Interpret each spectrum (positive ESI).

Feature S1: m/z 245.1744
data = {79.0540: (7.1, "C6H7+"), 91.9818: 6.7, 194.1167: 6.8, 195.1029: 14.8, 195.1379: (100.0, "C12H19O2+ loss of CH6O2"), 195.1745: 60.6, 196.0907: 12.3}
Ion formula probably C13H25O4+.
Structure candidates for C13H24O4 [M+H]+, most likely first: 12-methoxy-12-oxododecanoic acid, COC(=O)CCCCCCCCCCC(=O)O, p=0.19; Brassylic acid, O=C(O)CCCCCCCCCCCC(=O)O, p=0.09; something else, p=0.72

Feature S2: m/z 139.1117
data = {50.0325: 10.6, 55.0546: (16.8, "C4H7+ loss of C5H8O"), 57.9351: 6.1, 67.0542: (26.1, "C5H7+ loss of C4H8O"), 69.0699: (88.5, "C5H9+ loss of C4H6O"), 79.0545: (26.3, "C6H7+ loss of C3H8O"), 81.0700: (55.9, "C6H9+ loss of C3H6O"), 83.0491: (29.9, "C5H7O+ loss of C4H8"), 93.0698: (90.0, "C7H9+ loss of C2H6O"), 95.0853: (68.8, "C7H11+ loss of C2H4O"), 97.0648: (39.3, "C6H9O+ loss of C3H6"), 98.9840: 36.9, 111.9684: 6.5, 116.9659: 27.5, 116.9726: 98.8, 121.0284: 24.1, 121.1015: (32.8, "C9H13+ loss of H2O"), 139.1115: (100.0, "precursor")}
Ion formula C9H15O+; adduct and structure open.
Structure candidates for C9H14O [M+H]+, most likely first: Trans,cis-2,6-Nonadienal, CCC=CCCC=CC=O, p=0.16; something else, p=0.84

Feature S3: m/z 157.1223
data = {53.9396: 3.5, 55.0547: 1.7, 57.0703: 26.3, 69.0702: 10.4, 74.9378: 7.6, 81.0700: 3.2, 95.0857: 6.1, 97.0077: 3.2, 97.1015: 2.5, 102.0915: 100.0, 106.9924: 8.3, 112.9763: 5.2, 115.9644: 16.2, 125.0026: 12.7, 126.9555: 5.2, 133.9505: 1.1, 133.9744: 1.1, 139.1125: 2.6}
Ion formula probably C9H17O2+. Some main peaks are unassigned, so the spectrum may be mixed.

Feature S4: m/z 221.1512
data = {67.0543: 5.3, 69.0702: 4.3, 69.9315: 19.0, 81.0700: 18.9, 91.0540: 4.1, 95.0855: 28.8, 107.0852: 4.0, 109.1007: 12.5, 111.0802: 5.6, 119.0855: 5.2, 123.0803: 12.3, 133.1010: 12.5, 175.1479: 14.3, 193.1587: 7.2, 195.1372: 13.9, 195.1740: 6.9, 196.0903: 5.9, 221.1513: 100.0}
Small ions: 109.1007 C8H13+, 95.0855 C7H11+, 81.0700 C6H9+, 69.0702 C5H9+, 67.0543 C5H7+.

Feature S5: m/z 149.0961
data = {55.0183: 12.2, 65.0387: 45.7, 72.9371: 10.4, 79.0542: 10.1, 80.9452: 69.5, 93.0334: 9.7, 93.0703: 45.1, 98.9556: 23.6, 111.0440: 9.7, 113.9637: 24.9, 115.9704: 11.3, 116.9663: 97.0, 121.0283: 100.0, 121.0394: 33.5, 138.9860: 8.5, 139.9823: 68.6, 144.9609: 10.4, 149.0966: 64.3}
Ion formula probably C10H13O+.

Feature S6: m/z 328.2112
data = {55.0545: (8.8, "C4H7+"), 57.0336: (6.6, "C3H5O+"), 60.0808: (12.7, "C3H10N+"), 67.0543: (23.2, "C5H7+"), 79.0541: (14.0, "C6H7+"), 81.0698: (14.9, "C6H9+"), 83.0487: (4.7, "C5H7O+"), 85.0283: (30.0, "C4H5O2+"), 97.1011: (15.6, "C7H13+"), 98.9840: 100.0, 107.0853: (28.5, "C8H11+"), 121.1010: (6.1, "C9H13+"), 125.0959: (31.1, "C8H13O+"), 144.1021: (6.3, "C7H14NO2+"), 167.1062: (5.4, "C10H15O2+"), 174.9920: 7.3, 195.0867: 22.0, 328.2108: (99.7, "precursor")}
Ion formula probably C17H30NO5+. This spectrum alone may not be enough to confirm it.

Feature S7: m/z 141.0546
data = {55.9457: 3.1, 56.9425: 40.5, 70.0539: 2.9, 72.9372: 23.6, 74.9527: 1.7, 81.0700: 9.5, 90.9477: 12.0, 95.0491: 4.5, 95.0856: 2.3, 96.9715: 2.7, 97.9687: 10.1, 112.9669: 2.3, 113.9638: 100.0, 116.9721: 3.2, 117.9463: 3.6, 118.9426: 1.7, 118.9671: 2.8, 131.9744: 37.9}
Ion formula probably C7H9O3+. This spectrum alone may not be enough to confirm it. Some main peaks are unassigned, so the spectrum may be mixed.

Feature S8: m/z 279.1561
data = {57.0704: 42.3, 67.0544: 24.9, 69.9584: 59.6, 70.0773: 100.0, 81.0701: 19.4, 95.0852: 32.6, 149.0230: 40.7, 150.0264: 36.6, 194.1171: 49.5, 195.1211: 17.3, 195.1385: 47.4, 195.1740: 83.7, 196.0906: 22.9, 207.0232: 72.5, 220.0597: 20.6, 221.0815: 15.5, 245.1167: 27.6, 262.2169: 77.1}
Ion formula probably C14H24NaO4+. This spectrum alone may not be enough to confirm it. Some main peaks are unassigned, so the spectrum may be mixed.
